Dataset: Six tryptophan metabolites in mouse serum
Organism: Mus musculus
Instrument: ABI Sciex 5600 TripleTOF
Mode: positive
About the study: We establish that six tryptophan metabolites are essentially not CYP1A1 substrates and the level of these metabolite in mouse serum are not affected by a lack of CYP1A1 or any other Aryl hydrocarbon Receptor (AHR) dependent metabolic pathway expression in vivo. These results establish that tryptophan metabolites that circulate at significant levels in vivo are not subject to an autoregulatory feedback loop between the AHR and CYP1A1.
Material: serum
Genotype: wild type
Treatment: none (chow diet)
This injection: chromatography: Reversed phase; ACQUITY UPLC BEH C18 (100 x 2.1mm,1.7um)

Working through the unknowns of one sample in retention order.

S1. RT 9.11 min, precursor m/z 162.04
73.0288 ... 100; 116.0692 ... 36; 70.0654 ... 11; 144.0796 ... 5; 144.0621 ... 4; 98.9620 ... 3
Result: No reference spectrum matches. No formula scored well. By mass alone: 73.0288 C3H5O2+.

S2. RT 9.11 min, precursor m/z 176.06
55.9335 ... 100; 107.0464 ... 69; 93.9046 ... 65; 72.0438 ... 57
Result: Likely inorganic or metal-containing ion. A better scan would help confirm this. (p = 0.78)

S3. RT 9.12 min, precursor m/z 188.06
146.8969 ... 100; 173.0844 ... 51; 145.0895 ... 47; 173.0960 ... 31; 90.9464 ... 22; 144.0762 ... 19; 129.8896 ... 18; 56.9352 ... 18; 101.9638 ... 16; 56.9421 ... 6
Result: Likely inorganic or metal-containing ion. A better scan would help confirm this. (p = 0.78) The spectrum may be mixed.
